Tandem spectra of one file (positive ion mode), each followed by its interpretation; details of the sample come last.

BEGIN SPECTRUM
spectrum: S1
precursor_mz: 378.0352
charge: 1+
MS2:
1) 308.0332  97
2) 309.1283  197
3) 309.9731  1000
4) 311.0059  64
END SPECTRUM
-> Reads as inorganic or metal-containing ion. This scan alone may not settle the call. Estimated probability 0.78. RT 25.7 min. CE 35.

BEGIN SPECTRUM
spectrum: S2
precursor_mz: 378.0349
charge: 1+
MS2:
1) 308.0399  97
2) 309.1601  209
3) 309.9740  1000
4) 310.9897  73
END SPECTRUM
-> Reads as inorganic or metal-containing ion. Estimated probability 0.80. RT 25.4 min. CE 35.

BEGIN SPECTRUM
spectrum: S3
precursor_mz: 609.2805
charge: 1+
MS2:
1) 195.1010  202 [C11H15O3+]
2) 196.1141  75
3) 236.1277  96 [C13H18NO3+]
4) 365.1254  91
5) 366.2783  140 [C25H36NO+]
6) 369.2784  103
7) 397.2054  598
8) 398.2477  932 [C28H32NO+]
9) 436.3889  120
10) 437.2870  95 [C32H37O+]
11) 448.2075  666
12) 449.2216  1000 [C30H29N2O2+]
13) 577.4716  98
14) 578.3128  308
END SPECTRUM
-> [M+H]+ of C33H40N2O9; best candidate, uncertain: Reserpine, COC(=O)C1C2CC3c4[nH]c5cc(OC)ccc5c4CCN3CC2CC(OC(=O)c2cc(OC)c(OC)c(OC)c2)C1OC. Estimated probability 0.56. RT 25.3 min. CE 35.
Chance of each structure for C33H40N2O9 [M+H]+: Reserpine, COC(=O)C1C2CC3c4[nH]c5cc(OC)ccc5c4CCN3CC2CC(OC(=O)c2cc(OC)c(OC)c(OC)c2)C1OC: 56%; other: 44%

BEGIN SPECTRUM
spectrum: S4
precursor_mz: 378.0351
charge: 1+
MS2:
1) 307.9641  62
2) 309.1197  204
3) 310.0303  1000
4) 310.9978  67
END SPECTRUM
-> Reads as inorganic or metal-containing ion. This scan alone may not settle the call. Estimated probability 0.78. RT 26.0 min. CE 35.

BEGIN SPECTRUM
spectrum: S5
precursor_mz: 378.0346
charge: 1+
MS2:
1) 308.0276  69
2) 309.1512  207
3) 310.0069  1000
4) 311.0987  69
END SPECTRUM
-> Reads as inorganic or metal-containing ion. This scan alone may not settle the call. Estimated probability 0.78. RT 25.7 min. CE 35.

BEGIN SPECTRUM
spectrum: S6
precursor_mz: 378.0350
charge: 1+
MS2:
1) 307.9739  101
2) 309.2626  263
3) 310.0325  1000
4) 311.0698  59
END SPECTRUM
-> Reads as inorganic or metal-containing ion. This scan alone may not settle the call. Estimated probability 0.78. RT 25.3 min. CE 35.

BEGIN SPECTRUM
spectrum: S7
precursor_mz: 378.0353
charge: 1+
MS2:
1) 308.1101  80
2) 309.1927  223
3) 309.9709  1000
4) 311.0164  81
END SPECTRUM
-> Reads as inorganic or metal-containing ion. This scan alone may not settle the call. Estimated probability 0.78. RT 25.5 min. CE 35.

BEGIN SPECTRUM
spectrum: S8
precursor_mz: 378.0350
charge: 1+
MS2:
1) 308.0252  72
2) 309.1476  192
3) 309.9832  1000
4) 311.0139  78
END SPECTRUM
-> Reads as inorganic or metal-containing ion. This scan alone may not settle the call. Estimated probability 0.78. RT 25.9 min. CE 35.

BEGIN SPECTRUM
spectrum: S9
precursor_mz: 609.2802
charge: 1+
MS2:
1) 195.0670  205
2) 236.1251  83
3) 365.2195  78
4) 366.2137  143 [C16H32NO8+]
5) 368.2600  87 [C24H34NO2+]
6) 369.2429  96 [C24H33O3+]
7) 397.2222  655 [C21H33O7+]
8) 398.2355  1000
9) 436.2521  125
10) 437.2684  111
11) 448.2383  721
12) 449.2133  986
13) 577.2027  79
14) 578.2640  391
END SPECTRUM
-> [M+H]+ of C33H40N2O9; best candidate, uncertain: Reserpine, COC(=O)C1C2CC3c4[nH]c5cc(OC)ccc5c4CCN3CC2CC(OC(=O)c2cc(OC)c(OC)c(OC)c2)C1OC. This scan alone may not settle the call. Estimated probability 0.58. RT 25.3 min. CE 35.
Chance of each structure for C33H40N2O9 [M+H]+: Reserpine, COC(=O)C1C2CC3c4[nH]c5cc(OC)ccc5c4CCN3CC2CC(OC(=O)c2cc(OC)c(OC)c(OC)c2)C1OC: 58%; Methoserpidine, COC(=O)C1C2CC3c4[nH]c5ccc(OC)cc5c4CCN3CC2CC(OC(=O)c2cc(OC)c(OC)c(OC)c2)C1OC: 10%; other: 32%

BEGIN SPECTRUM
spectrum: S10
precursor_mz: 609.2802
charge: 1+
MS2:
1) 195.0548  180 [C12H7N2O+]
2) 236.1468  71
3) 365.2520  102
4) 366.2643  138
5) 368.2804  72
6) 369.2808  87 [C25H37O2+]
7) 397.2104  637 [C23H29N2O4+]
8) 398.2471  1000 [C28H32NO+]
9) 436.2421  114
10) 437.2880  94 [C32H37O+]
11) 448.2072  612
12) 449.2269  942 [C23H33N2O7+]
13) 577.2526  60 [C32H37N2O8+]
14) 578.2418  349 [C32H36NO9+]
END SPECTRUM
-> [M+H]+ of C33H40N2O9; best candidate, uncertain: Reserpine, COC(=O)C1C2CC3c4[nH]c5cc(OC)ccc5c4CCN3CC2CC(OC(=O)c2cc(OC)c(OC)c(OC)c2)C1OC. This scan alone may not settle the call. Estimated probability 0.58. RT 25.3 min. CE 35.
Chance of each structure for C33H40N2O9 [M+H]+: Reserpine, COC(=O)C1C2CC3c4[nH]c5cc(OC)ccc5c4CCN3CC2CC(OC(=O)c2cc(OC)c(OC)c(OC)c2)C1OC: 58%; Methoserpidine, COC(=O)C1C2CC3c4[nH]c5ccc(OC)cc5c4CCN3CC2CC(OC(=O)c2cc(OC)c(OC)c(OC)c2)C1OC: 10%; other: 32%

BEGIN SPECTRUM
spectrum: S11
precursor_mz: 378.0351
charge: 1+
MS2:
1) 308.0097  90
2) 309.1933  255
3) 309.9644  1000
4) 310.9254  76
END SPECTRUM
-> Reads as inorganic or metal-containing ion. This scan alone may not settle the call. Estimated probability 0.78. RT 25.7 min. CE 35.

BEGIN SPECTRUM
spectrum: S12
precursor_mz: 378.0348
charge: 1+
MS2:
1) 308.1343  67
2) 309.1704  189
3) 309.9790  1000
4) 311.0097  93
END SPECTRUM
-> Reads as inorganic or metal-containing ion. This scan alone may not settle the call. Estimated probability 0.78. RT 25.3 min. CE 35.

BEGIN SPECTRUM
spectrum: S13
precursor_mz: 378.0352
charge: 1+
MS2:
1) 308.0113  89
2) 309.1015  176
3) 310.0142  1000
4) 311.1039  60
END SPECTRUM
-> Reads as inorganic or metal-containing ion. This scan alone may not settle the call. Estimated probability 0.78. RT 25.5 min. CE 35.

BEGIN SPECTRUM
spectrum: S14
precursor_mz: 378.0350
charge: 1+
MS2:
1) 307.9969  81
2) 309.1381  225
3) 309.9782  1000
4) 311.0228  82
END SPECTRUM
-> Reads as inorganic or metal-containing ion. This scan alone may not settle the call. Estimated probability 0.78. RT 25.4 min. CE 35.

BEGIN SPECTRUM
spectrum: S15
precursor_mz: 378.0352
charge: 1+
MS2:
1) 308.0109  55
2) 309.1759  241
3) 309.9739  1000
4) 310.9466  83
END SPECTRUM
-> Reads as inorganic or metal-containing ion. Estimated probability 0.80. RT 26.0 min. CE 35.

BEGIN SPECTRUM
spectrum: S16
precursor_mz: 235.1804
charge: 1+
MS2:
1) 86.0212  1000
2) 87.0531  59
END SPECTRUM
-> Best ion formula, uncertain: C14H23N2O+. Some main peaks are unassigned, so the spectrum may be mixed. RT 25.4 min. CE 35.

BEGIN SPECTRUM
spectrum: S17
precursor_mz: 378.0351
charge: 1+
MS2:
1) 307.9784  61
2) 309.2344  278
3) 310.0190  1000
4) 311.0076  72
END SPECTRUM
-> Reads as inorganic or metal-containing ion. This scan alone may not settle the call. Estimated probability 0.78. RT 25.5 min. CE 35.

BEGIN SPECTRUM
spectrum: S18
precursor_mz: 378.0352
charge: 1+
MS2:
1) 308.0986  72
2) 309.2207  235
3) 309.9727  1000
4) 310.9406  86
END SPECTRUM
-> Reads as inorganic or metal-containing ion. This scan alone may not settle the call. Estimated probability 0.78. RT 25.9 min. CE 35.

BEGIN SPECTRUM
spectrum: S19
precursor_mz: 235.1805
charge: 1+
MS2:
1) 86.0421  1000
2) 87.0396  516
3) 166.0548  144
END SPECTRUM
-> Best ion formula, uncertain: C14H23N2O+. This scan alone may not settle the call. Some main peaks are unassigned, so the spectrum may be mixed. RT 26.0 min. CE 35.

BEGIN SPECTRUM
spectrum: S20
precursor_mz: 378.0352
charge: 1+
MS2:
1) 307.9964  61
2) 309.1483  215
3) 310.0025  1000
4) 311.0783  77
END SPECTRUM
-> Reads as inorganic or metal-containing ion. This scan alone may not settle the call. Estimated probability 0.78. RT 25.9 min. CE 35.

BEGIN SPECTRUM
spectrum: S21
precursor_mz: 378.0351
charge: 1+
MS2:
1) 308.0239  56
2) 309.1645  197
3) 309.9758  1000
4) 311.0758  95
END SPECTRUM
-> Reads as inorganic or metal-containing ion. Estimated probability 0.80. RT 25.6 min. CE 35.

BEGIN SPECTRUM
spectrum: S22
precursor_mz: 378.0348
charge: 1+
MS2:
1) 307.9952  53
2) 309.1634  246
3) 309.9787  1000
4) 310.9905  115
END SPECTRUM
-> Reads as inorganic or metal-containing ion. Estimated probability 0.80. RT 25.4 min. CE 35.

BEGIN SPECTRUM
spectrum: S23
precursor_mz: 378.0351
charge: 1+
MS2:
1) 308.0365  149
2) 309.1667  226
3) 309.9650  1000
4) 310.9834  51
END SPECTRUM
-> Reads as inorganic or metal-containing ion. This scan alone may not settle the call. Estimated probability 0.78. RT 25.8 min. CE 35.

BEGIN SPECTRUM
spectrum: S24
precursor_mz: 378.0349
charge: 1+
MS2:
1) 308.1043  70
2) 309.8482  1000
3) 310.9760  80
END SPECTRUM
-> Reads as inorganic or metal-containing ion. This scan alone may not settle the call. Estimated probability 0.78. RT 25.8 min. CE 35.

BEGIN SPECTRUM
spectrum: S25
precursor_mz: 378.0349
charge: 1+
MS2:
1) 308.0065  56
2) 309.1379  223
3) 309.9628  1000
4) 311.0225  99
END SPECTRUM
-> Reads as inorganic or metal-containing ion. This scan alone may not settle the call. Estimated probability 0.78. RT 25.8 min. CE 35.

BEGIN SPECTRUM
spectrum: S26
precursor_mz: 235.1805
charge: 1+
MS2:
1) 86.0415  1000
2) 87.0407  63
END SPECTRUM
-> Best ion formula, uncertain: C14H23N2O+. Some main peaks are unassigned, so the spectrum may be mixed. RT 25.7 min. CE 35.

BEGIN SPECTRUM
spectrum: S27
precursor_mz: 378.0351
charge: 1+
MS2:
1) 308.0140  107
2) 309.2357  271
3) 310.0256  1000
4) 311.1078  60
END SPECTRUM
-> Reads as inorganic or metal-containing ion. This scan alone may not settle the call. Estimated probability 0.78. RT 25.5 min. CE 35.

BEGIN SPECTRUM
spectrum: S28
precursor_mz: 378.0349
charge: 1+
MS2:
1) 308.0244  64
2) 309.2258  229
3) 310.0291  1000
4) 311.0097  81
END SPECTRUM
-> Reads as inorganic or metal-containing ion. This scan alone may not settle the call. Estimated probability 0.78. RT 25.6 min. CE 35.

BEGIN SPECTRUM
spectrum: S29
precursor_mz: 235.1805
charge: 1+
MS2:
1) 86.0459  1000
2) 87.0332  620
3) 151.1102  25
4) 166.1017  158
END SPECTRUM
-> Best ion formula, uncertain: C14H23N2O+. This scan alone may not settle the call. Estimated probability 0.70. RT 25.9 min. CE 35.

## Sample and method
Listed for the study as a whole: Jatropha curcas, blank sample
Mass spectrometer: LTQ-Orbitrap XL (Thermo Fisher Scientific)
Run details: isolate: KDRI2022_SE15_JC0003; organism: Jatropha curcas; tissue: fruit; dev stage: stage 3
Project: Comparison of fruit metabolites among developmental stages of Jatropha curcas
